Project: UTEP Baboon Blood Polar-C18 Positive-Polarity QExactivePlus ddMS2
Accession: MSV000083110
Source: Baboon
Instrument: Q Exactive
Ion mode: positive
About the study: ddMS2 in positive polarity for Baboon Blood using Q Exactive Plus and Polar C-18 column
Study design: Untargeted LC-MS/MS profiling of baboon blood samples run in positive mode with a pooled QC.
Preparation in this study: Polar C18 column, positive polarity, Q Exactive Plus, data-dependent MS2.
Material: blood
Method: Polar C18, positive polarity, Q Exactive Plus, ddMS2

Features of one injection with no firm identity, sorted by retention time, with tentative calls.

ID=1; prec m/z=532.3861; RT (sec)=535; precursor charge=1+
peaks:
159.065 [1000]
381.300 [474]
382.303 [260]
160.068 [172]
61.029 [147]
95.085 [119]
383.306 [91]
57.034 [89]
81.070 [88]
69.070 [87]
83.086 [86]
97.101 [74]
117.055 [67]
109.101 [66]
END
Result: Fragments with one fitting formula: 159.065 C7H11O4+, 97.101 C7H13+, 95.085 C7H11+, 83.086 C6H11+, 81.070 C6H9+, 69.070 C5H9+, 61.029 C2H5O2+, 57.034 C3H5O+. No formula scored well. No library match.

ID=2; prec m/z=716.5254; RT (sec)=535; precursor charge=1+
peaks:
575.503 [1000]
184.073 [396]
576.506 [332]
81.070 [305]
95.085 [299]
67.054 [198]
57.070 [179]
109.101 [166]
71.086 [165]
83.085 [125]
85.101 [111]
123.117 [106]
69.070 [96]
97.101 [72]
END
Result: Composition C39H75NO8P+; not identified further. A better scan would help confirm this. (p = 0.98)

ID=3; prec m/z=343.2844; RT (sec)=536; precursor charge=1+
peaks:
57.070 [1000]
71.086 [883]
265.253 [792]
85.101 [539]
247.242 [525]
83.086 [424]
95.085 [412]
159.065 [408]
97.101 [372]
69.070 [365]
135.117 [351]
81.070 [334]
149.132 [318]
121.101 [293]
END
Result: [M+H]+ of C20H38O4; a weak lead is 9-acetyloxyoctadecanoic acid, CCCCCCCCCC(CCCCCCCC(=O)O)OC(C)=O or something close to it. (p = 0.52).
Chance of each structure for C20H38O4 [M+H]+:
9-acetyloxyoctadecanoic acid, CCCCCCCCCC(CCCCCCCC(=O)O)OC(C)=O, p=5%
12-acetyloxyoctadecanoic acid, CCCCCCC(CCCCCCCCCCC(=O)O)OC(C)=O, p=5%
8-acetyloxyoctadecanoic acid, CCCCCCCCCCC(CCCCCCC(=O)O)OC(C)=O, p=5%
10-acetyloxyoctadecanoic acid, CCCCCCCCC(CCCCCCCCC(=O)O)OC(C)=O, p=3%
other, p=82%

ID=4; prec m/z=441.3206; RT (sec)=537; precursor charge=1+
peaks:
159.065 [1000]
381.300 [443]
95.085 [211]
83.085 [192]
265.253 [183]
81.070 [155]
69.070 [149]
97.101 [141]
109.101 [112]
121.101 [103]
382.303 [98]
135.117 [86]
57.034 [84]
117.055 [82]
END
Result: Mass differences fit C2H4O2 to 381.300. Main product ions: 381.300 C23H41O4+, 159.065 C7H11O4+, 95.085 C7H11+. C25H45O6+; most likely C25H44O6 as [M+H]+. No structure assigned. Likely class: Glycerolipids. (p = 0.98)

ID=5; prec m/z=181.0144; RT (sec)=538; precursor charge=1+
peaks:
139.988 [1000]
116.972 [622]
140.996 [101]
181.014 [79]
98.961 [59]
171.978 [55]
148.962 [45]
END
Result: Reads as inorganic or metal-containing ion. (p = 0.80)

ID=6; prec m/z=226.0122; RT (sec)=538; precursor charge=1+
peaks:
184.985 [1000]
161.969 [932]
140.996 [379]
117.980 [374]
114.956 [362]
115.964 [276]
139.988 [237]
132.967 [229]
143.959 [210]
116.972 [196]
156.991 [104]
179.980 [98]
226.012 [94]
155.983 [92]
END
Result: Reads as inorganic or metal-containing ion. (p = 0.80)

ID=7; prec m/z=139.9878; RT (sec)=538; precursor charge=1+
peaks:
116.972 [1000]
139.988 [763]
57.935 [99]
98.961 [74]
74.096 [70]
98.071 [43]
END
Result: Reads as inorganic or metal-containing ion. A better scan would help confirm this. (p = 0.78)

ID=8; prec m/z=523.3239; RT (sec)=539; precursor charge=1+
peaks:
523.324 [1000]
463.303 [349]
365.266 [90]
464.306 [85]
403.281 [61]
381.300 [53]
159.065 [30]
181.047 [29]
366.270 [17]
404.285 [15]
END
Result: Mass differences fit C2H4O2 to 463.303. Assigned ions: 463.303 C25H44NaO6+, 403.281 C23H40NaO4+, 381.300 C23H41O4+, 365.266 C20H38NaO4+. C27H48NaO8+; most likely C27H48O8 as [M+Na]+. No structure assigned. (p = 0.98).
Chance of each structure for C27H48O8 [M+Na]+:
2,3-diacetyloxypropyl 12-acetyloxyoctadecanoate, CCCCCCC(CCCCCCCCCCC(=O)OCC(COC(C)=O)OC(C)=O)OC(C)=O, p=30%
1,3-diacetyloxypropan-2-yl 12-acetyloxyoctadecanoate, CCCCCCC(CCCCCCCCCCC(=O)OC(COC(C)=O)COC(C)=O)OC(C)=O, p=13%
CCCCCCCC(CCCCCCCCCC(=O)OCC(COC(C)=O)OC(C)=O)OC(C)=O, p=10%
2,3-diacetyloxypropyl 10-acetyloxyoctadecanoate, CCCCCCCCC(CCCCCCCCC(=O)OCC(COC(C)=O)OC(C)=O)OC(C)=O, p=5%
2,3-diacetyloxypropyl 3-acetyloxyoctadecanoate, CCCCCCCCCCCCCCCC(CC(=O)OCC(COC(C)=O)OC(C)=O)OC(C)=O, p=4%
other, p=38%

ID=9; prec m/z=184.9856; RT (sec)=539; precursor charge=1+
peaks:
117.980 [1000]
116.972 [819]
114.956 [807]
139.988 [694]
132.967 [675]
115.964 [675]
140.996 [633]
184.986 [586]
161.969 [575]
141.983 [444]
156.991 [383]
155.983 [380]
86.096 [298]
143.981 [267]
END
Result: Reads as inorganic or metal-containing ion. (p = 0.65)

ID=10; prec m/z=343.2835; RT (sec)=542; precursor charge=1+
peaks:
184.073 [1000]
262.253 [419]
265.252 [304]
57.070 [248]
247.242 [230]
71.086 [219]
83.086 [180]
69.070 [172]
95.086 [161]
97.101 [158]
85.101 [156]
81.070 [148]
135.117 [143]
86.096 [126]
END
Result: Fragments with one fitting formula: 97.101 C7H13+, 95.086 C7H11+, 85.101 C6H13+, 83.086 C6H11+, 81.070 C6H9+, 71.086 C5H11+, 69.070 C5H9+, 57.070 C4H9+. No formula scored well. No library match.

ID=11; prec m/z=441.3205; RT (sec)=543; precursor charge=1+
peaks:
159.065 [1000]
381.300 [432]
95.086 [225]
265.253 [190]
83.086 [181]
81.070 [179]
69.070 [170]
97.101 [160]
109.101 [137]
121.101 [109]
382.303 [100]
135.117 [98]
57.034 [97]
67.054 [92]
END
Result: Mass differences fit C2H4O2 to 381.300. Assigned ions: 381.300 C23H41O4+, 159.065 C7H11O4+. C25H45O6+; most likely C25H44O6 as [M+H]+. No structure assigned. (p = 0.98)

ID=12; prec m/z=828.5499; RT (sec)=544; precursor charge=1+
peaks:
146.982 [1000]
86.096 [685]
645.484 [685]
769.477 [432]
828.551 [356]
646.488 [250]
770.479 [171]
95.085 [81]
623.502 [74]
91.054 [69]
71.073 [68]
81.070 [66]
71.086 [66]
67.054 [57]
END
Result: Mass differences fit C3H9N to 769.477. Assigned ions: 769.477 C43H71NaO8P+, 146.982 C2H5NaO4P+, 95.085 C7H11+, 86.096 C5H12N+. C46H80NNaO8P+; most likely C46H80NO8P as [M+Na]+. No structure assigned. Likely class: Glycerophospholipids. (p = 0.83)

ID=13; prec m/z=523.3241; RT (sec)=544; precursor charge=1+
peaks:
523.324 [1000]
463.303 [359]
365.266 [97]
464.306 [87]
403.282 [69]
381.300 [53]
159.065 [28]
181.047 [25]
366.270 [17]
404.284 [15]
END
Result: Mass differences fit C2H4O2 to 463.303. [M+Na]+ of C27H48O8; a weak lead is 2,3-diacetyloxypropyl 3-acetyloxyoctadecanoate, CCCCCCCCCCCCCCCC(CC(=O)OCC(COC(C)=O)OC(C)=O)OC(C)=O or something close to it. (p = 0.51).
Chance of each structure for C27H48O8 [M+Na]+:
2,3-diacetyloxypropyl 12-acetyloxyoctadecanoate, CCCCCCC(CCCCCCCCCCC(=O)OCC(COC(C)=O)OC(C)=O)OC(C)=O, p=18%
CCCCCCCC(CCCCCCCCCC(=O)OCC(COC(C)=O)OC(C)=O)OC(C)=O, p=9%
2,3-diacetyloxypropyl 3-acetyloxyoctadecanoate, CCCCCCCCCCCCCCCC(CC(=O)OCC(COC(C)=O)OC(C)=O)OC(C)=O, p=5%
1,3-diacetyloxypropan-2-yl 12-acetyloxyoctadecanoate, CCCCCCC(CCCCCCCCCCC(=O)OC(COC(C)=O)COC(C)=O)OC(C)=O, p=5%
1,3-diacetyloxypropan-2-yl 9-acetyloxyoctadecanoate, CCCCCCCCCC(CCCCCCCC(=O)OC(COC(C)=O)COC(C)=O)OC(C)=O, p=4%
other, p=59%

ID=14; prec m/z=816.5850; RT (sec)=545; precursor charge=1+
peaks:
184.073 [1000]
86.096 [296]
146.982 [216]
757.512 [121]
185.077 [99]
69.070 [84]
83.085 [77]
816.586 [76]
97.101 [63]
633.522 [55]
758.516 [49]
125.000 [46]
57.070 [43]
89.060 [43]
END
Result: Mass differences fit C3H9N to 757.512. Assigned ions: 146.982 C2H5NaO4P+, 86.096 C5H12N+. Best ion formula, uncertain: C46H84NNaO7P+. (p = 0.57)

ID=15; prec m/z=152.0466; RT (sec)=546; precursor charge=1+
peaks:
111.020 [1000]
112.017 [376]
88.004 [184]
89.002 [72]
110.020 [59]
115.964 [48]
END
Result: Tentative formulas, best first: C9H7NNa+ (37% of fragment height). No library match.

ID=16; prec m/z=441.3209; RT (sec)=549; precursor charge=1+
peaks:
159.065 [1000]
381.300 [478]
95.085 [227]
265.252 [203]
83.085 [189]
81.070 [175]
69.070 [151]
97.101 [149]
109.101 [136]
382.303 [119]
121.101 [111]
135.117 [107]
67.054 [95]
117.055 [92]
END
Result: Mass differences fit C2H4O2 to 381.300. Peaks explained: 381.300 C23H41O4+, 159.065 C7H11O4+, 95.085 C7H11+. C25H45O6+; most likely C25H44O6 as [M+H]+. No structure assigned. Likely class: Glycerolipids. (p = 0.98)

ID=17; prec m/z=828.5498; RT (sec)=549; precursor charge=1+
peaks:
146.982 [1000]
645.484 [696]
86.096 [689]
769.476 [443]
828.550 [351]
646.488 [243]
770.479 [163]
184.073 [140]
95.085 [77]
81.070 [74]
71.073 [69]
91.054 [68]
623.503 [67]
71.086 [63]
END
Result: Mass differences fit C3H9N to 769.476. Assigned ions: 146.982 C2H5NaO4P+, 86.096 C5H12N+. C46H80NNaO8P+; most likely C46H80NO8P as [M+Na]+. No structure assigned. (p = 0.83)

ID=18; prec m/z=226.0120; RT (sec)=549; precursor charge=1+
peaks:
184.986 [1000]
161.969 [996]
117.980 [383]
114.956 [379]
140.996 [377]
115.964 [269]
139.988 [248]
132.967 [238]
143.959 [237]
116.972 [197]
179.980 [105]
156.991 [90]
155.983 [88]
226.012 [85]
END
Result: Reads as inorganic or metal-containing ion. (p = 0.80)

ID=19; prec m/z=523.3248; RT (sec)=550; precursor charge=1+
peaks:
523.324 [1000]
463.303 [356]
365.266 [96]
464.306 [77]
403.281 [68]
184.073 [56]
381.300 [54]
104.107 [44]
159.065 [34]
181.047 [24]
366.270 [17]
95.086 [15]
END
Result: Mass differences fit C2H4O2 to 463.303. C27H48NaO8+; most likely C27H48O8 as [M+Na]+. No structure assigned. (p = 0.96).
Chance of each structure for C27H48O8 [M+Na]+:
2,3-diacetyloxypropyl 12-acetyloxyoctadecanoate, CCCCCCC(CCCCCCCCCCC(=O)OCC(COC(C)=O)OC(C)=O)OC(C)=O, p=30%
1,3-diacetyloxypropan-2-yl 12-acetyloxyoctadecanoate, CCCCCCC(CCCCCCCCCCC(=O)OC(COC(C)=O)COC(C)=O)OC(C)=O, p=13%
CCCCCCCC(CCCCCCCCCC(=O)OCC(COC(C)=O)OC(C)=O)OC(C)=O, p=10%
2,3-diacetyloxypropyl 10-acetyloxyoctadecanoate, CCCCCCCCC(CCCCCCCCC(=O)OCC(COC(C)=O)OC(C)=O)OC(C)=O, p=5%
2,3-diacetyloxypropyl 3-acetyloxyoctadecanoate, CCCCCCCCCCCCCCCC(CC(=O)OCC(COC(C)=O)OC(C)=O)OC(C)=O, p=4%
other, p=38%

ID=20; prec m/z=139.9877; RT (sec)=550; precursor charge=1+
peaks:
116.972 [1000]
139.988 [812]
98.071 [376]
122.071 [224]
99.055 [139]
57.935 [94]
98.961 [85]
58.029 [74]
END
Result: Reads as inorganic or metal-containing ion. A better scan would help confirm this. (p = 0.78)

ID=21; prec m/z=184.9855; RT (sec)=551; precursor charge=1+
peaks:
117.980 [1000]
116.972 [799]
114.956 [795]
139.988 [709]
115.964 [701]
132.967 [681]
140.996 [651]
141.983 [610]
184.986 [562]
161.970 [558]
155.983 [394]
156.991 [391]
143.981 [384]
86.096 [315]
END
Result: Reads as inorganic or metal-containing ion. (p = 0.65)

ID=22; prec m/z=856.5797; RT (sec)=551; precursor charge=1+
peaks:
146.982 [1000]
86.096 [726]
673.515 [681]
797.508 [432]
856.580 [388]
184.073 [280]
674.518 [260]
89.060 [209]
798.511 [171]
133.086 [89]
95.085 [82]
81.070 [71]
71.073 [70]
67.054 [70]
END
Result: Mass differences fit C3H9N to 797.508. Fragments: 797.508 C45H75NaO8P+, 146.982 C2H5NaO4P+, 86.096 C5H12N+. C48H84NNaO8P+; most likely C48H84NO8P as [M+Na]+. No structure assigned. (p = 0.89)

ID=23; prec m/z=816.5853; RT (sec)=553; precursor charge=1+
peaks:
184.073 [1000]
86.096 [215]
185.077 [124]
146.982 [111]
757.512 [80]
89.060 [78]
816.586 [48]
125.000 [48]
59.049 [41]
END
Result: Main product ions: 757.512 C43H75NaO7P+, 146.982 C2H5NaO4P+, 86.096 C5H12N+. Best ion formula, uncertain: C46H84NNaO7P+. Likely class: Glycerophospholipids. (p = 0.57)

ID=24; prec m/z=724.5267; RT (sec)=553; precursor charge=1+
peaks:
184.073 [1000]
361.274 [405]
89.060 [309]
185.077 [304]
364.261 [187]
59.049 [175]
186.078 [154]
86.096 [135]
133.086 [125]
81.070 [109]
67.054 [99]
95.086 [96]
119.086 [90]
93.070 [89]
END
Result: Best ion formula, uncertain: C41H75NO7P+.

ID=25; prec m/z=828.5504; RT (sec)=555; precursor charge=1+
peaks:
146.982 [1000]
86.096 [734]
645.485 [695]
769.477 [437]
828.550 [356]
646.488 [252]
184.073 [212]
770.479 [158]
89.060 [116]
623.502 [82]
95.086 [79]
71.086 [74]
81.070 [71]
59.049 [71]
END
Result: Mass differences fit C3H9N to 769.477. C46H80NNaO8P+; most likely C46H80NO8P as [M+Na]+. No structure assigned. Likely class: Glycerophospholipids. (p = 0.83)

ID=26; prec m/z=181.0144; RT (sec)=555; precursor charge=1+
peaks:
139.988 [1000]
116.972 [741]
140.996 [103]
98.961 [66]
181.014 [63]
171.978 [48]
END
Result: Reads as inorganic or metal-containing ion. (p = 0.80)

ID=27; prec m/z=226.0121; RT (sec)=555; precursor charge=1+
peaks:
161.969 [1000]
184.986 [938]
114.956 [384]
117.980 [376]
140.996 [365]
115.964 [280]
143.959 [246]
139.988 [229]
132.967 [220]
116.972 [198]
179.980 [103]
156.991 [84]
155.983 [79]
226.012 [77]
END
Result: Reads as inorganic or metal-containing ion. (p = 0.80)

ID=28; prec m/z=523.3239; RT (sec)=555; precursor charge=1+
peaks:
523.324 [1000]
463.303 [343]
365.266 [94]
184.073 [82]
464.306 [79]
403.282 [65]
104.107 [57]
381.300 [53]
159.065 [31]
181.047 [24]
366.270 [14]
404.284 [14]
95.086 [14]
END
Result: Mass differences fit C2H4O2 to 463.303. [M+Na]+ of C27H48O8; a weak lead is 2,3-diacetyloxypropyl 3-acetyloxyoctadecanoate, CCCCCCCCCCCCCCCC(CC(=O)OCC(COC(C)=O)OC(C)=O)OC(C)=O or something close to it. (p = 0.51).
Chance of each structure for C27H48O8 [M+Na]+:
2,3-diacetyloxypropyl 12-acetyloxyoctadecanoate, CCCCCCC(CCCCCCCCCCC(=O)OCC(COC(C)=O)OC(C)=O)OC(C)=O, p=18%
CCCCCCCC(CCCCCCCCCC(=O)OCC(COC(C)=O)OC(C)=O)OC(C)=O, p=9%
2,3-diacetyloxypropyl 3-acetyloxyoctadecanoate, CCCCCCCCCCCCCCCC(CC(=O)OCC(COC(C)=O)OC(C)=O)OC(C)=O, p=5%
1,3-diacetyloxypropan-2-yl 12-acetyloxyoctadecanoate, CCCCCCC(CCCCCCCCCCC(=O)OC(COC(C)=O)COC(C)=O)OC(C)=O, p=5%
1,3-diacetyloxypropan-2-yl 9-acetyloxyoctadecanoate, CCCCCCCCCC(CCCCCCCC(=O)OC(COC(C)=O)COC(C)=O)OC(C)=O, p=4%
other, p=59%

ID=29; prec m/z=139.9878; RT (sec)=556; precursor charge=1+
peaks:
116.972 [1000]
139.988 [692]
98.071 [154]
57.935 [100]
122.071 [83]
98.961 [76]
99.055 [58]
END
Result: Reads as inorganic or metal-containing ion. (p = 0.80)
